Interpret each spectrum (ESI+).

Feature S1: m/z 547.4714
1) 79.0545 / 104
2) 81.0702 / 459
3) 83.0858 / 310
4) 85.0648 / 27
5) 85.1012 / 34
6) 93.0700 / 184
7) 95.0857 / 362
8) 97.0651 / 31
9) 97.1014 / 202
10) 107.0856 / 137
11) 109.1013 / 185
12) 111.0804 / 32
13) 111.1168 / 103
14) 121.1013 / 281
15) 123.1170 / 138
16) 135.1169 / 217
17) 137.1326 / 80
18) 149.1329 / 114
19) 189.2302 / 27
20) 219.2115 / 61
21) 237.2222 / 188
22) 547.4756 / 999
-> Ion formula probably C35H63O4+. It comes off at 783 s.
Peaks: 79.0545 C6H7+; 81.0702 C6H9+; 83.0858 C6H11+; 85.0648 C5H9O+; 85.1012 C6H13+; 93.0700 C7H9+; 95.0857 C7H11+; 97.0651 C6H9O+; 97.1014 C7H13+; 107.0856 C8H11+; 109.1013 C8H13+; 111.0804 C7H11O+; 111.1168 C8H15+; 121.1013 C9H13+; 123.1170 C9H15+; 135.1169 C10H15+; 137.1326 C10H17+; 149.1329 C11H17+; 219.2115 C16H27+; 237.2222 C16H29O+; 547.4756 precursor

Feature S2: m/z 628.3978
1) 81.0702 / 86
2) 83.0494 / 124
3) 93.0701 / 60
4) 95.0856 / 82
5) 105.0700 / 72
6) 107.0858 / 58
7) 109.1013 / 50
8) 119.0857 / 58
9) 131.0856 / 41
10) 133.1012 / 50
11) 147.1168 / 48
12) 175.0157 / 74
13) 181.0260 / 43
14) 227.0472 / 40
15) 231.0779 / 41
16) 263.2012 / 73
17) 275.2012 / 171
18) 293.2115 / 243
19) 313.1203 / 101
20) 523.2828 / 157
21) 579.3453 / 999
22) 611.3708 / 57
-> Low-mass fragments fit 119.0857 C9H11+, 107.0858 C8H11+, 105.0700 C8H9+, 95.0856 C7H11+, 93.0701 C7H9+, 83.0494 C5H7O+, 81.0702 C6H9+. Ranked ion formulas (unconfirmed): C33H59NO8P+, score 0.48. It comes off at 686 s.

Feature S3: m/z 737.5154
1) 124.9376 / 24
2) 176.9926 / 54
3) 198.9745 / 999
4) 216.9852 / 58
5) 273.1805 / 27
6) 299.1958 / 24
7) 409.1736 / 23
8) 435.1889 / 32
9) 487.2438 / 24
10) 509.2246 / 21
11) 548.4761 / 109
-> Composition C38H75NO10P+; not identified further. Class: Glycerophospholipids. The selected precursor is its M+1 isotope peak. Estimated probability 0.94. It comes off at 785 s.

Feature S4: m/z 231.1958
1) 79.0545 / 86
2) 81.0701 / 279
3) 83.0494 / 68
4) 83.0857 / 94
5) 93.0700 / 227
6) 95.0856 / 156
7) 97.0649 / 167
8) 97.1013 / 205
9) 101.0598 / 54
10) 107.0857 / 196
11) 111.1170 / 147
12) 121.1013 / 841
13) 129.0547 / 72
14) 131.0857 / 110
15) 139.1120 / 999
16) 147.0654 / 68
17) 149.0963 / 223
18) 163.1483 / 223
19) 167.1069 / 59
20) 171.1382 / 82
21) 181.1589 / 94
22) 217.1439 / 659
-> C13H27O3+; most likely C13H26O3 as [M+H]+. No structure assigned. Estimated probability 0.96. It comes off at 591 s.
Peaks: 79.0545 C6H7+; 81.0701 C6H9+; 83.0494 C5H7O+; 83.0857 C6H11+; 93.0700 C7H9+; 95.0856 C7H11+; 97.0649 C6H9O+; 97.1013 C7H13+; 101.0598 C5H9O2+; 107.0857 C8H11+; 111.1170 C8H15+; 121.1013 C9H13+; 163.1483 C12H19+ (loss of CH8O3); 171.1382 C10H19O2+ (loss of C3H8O); 181.1589 C12H21O+ (loss of CH6O2)

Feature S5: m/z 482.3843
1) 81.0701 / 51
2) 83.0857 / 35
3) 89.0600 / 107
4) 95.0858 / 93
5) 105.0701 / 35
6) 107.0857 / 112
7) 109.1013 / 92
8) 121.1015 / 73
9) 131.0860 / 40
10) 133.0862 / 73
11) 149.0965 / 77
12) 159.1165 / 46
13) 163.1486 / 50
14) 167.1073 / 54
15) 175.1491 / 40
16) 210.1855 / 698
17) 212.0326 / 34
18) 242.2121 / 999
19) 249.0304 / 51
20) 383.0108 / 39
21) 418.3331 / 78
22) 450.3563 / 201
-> C28H52NO5+; most likely C28H51NO5 as [M+H]+. No structure assigned. Estimated probability 0.85. It comes off at 672 s.
Peaks: 81.0701 C6H9+; 95.0858 C7H11+; 107.0857 C8H11+; 109.1013 C8H13+; 121.1015 C9H13+; 131.0860 C10H11+; 149.0965 C10H13O+; 159.1165 C12H15+; 163.1486 C12H19+; 167.1073 C10H15O2+; 175.1491 C13H19+; 210.1855 C13H24NO+; 242.2121 C14H28NO2+; 418.3331 C26H44NO3+ (loss of C2H8O2)

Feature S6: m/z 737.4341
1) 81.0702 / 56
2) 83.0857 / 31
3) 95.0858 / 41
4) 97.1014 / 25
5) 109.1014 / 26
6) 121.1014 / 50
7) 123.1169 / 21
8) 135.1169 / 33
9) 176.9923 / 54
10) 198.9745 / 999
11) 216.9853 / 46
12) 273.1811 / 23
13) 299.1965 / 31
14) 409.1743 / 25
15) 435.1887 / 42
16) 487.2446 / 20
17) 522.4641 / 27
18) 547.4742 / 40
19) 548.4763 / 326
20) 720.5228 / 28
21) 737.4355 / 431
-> Low-mass fragments fit 121.1014 C9H13+, 81.0702 C6H9+. It comes off at 751 s.

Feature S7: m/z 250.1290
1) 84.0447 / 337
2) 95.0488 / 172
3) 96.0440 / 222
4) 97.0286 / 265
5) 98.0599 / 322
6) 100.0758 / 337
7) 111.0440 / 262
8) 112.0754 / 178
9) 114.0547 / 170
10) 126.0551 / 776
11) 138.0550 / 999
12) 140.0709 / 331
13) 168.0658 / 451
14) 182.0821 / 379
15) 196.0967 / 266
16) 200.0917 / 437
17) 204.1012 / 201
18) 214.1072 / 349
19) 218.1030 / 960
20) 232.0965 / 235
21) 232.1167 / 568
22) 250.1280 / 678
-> C10H20NO6+; most likely C10H19NO6 as [M+H]+. No structure assigned. Estimated probability 0.84. It comes off at 44 s.
Peaks: 84.0447 C4H6NO+; 95.0488 C6H7O+; 96.0440 C5H6NO+; 97.0286 C5H5O2+; 98.0599 C5H8NO+; 100.0758 C5H10NO+; 111.0440 C6H7O2+; 112.0754 C6H10NO+; 114.0547 C5H8NO2+; 126.0551 C6H8NO2+; 138.0550 C7H8NO2+; 140.0709 C7H10NO2+; 168.0658 C8H10NO3+ (loss of C2H10O3); 182.0821 C9H12NO3+ (loss of CH8O3); 196.0967 C10H14NO3+ (loss of 3 H2O); 200.0917 C9H14NO4+ (loss of CH6O2); 214.1072 C10H16NO4+ (loss of 2 H2O); 218.1030 C9H16NO5+ (loss of CH4O); 250.1280 precursor

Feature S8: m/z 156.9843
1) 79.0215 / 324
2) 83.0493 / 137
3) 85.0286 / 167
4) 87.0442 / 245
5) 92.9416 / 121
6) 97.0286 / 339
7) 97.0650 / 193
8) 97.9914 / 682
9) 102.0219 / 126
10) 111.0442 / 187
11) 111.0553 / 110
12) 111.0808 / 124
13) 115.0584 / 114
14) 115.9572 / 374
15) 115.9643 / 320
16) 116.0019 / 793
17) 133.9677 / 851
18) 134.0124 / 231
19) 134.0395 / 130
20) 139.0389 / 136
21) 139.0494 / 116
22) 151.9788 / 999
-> No confident match or formula. It comes off at 46 s.

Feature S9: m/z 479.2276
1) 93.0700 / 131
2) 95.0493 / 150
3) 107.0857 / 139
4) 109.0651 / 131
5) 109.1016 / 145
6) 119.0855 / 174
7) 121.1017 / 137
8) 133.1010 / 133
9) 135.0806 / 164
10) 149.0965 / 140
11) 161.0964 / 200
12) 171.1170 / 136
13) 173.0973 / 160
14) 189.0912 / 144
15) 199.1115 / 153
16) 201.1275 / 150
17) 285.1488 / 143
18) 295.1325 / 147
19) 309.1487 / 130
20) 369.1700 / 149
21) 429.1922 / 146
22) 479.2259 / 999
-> Ion formula probably C25H35O9+. Estimated probability 0.72. It comes off at 526 s.
Peaks: 93.0700 C7H9+; 95.0493 C6H7O+; 107.0857 C8H11+; 109.0651 C7H9O+; 109.1016 C8H13+; 119.0855 C9H11+; 121.1017 C9H13+; 133.1010 C10H13+; 135.0806 C9H11O+; 149.0965 C10H13O+; 161.0964 C11H13O+; 171.1170 C13H15+; 173.0973 C12H13O+; 189.0912 C12H13O2+; 199.1115 C14H15O+; 201.1275 C14H17O+; 285.1488 C18H21O3+; 369.1700 C22H25O5+; 429.1922 C24H29O7+ (loss of CH6O2); 479.2259 precursor

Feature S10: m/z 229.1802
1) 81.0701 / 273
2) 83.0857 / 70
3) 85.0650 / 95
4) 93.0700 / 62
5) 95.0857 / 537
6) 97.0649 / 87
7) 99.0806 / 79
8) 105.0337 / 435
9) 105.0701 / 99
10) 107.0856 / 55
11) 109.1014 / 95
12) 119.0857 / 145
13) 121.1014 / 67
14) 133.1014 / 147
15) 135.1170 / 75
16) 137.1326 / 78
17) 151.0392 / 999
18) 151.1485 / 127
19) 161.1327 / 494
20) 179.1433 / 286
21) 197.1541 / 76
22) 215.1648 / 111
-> C13H25O3+; most likely C13H24O3 as [M+H]+. No structure assigned. Estimated probability 0.92. It comes off at 601 s.
Peaks: 81.0701 C6H9+; 83.0857 C6H11+; 85.0650 C5H9O+; 93.0700 C7H9+; 95.0857 C7H11+; 97.0649 C6H9O+; 99.0806 C6H11O+; 105.0701 C8H9+; 107.0856 C8H11+; 109.1014 C8H13+; 119.0857 C9H11+; 121.1014 C9H13+; 133.1014 C10H13+ (loss of C3H12O3); 135.1170 C10H15+ (loss of C3H10O3); 137.1326 C10H17+ (loss of C3H8O3); 151.1485 C11H19+ (loss of C2H6O3); 161.1327 C12H17+ (loss of CH8O3); 179.1433 C12H19O+ (loss of CH6O2); 197.1541 C12H21O2+ (loss of CH4O); 215.1648 C12H23O3+ (loss of CH2)

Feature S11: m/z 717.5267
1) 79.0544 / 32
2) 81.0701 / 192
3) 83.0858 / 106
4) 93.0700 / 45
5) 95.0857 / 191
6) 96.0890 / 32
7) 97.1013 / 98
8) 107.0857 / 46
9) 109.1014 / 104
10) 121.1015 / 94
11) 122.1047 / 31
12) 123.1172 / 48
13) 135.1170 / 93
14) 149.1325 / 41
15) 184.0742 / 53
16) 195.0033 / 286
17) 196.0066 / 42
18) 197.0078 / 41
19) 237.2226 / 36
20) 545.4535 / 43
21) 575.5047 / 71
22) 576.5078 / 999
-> Composition C39H75NO8P+; not identified further. The selected precursor is its M+1 isotope peak. It comes off at 648 s.

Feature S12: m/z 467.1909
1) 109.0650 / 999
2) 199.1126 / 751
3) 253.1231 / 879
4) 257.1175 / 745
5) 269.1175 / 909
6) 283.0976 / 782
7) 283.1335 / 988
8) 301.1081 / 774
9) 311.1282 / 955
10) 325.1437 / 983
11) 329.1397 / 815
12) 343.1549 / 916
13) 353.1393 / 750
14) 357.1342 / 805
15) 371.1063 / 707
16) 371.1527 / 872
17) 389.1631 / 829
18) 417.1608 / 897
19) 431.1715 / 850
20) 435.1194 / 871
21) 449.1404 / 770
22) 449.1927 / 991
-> Ion formula probably C23H31O10+. A better scan would help confirm this. Estimated probability 0.72. It comes off at 346 s.
Peaks: 109.0650 C7H9O+; 199.1126 C14H15O+; 253.1231 C17H17O2+; 257.1175 C16H17O3+; 269.1175 C17H17O3+; 283.1335 C18H19O3+; 301.1081 C17H17O5+; 325.1437 C20H21O4+; 329.1397 C19H21O5+; 343.1549 C20H23O5+; 353.1393 C21H21O5+; 357.1342 C20H21O6+; 431.1715 C23H27O8+ (loss of 2 H2O)

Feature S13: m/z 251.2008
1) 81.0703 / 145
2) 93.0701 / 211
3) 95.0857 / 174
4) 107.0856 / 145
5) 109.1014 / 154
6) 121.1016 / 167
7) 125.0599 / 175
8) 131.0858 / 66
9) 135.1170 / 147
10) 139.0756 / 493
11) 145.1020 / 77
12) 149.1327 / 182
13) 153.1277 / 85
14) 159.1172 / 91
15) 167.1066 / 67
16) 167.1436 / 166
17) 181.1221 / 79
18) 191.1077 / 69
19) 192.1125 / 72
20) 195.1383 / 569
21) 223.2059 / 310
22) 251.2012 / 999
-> C16H27O2+; most likely C16H26O2 as [M+H]+. No structure assigned. Estimated probability 0.71. It comes off at 652 s.
Peaks: 81.0703 C6H9+; 93.0701 C7H9+; 95.0857 C7H11+; 107.0856 C8H11+; 109.1014 C8H13+; 121.1016 C9H13+; 125.0599 C7H9O2+; 131.0858 C10H11+; 135.1170 C10H15+; 139.0756 C8H11O2+; 149.1327 C11H17+; 153.1277 C10H17O+ (loss of C6H10O); 167.1066 C10H15O2+ (loss of C6H12); 167.1436 C11H19O+ (loss of C5H8O); 181.1221 C11H17O2+ (loss of C5H10); 195.1383 C12H19O2+ (loss of C4H8); 223.2059 C15H27O+ (loss of CO); 251.2012 precursor

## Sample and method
Source given for the study: environmental samples
MS platform: Q Exactive
This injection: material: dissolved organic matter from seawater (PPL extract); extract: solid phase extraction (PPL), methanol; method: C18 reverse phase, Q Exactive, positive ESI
Project: Lab ETNP 2017 and 2018
Tags: DOM, marine metabolomes
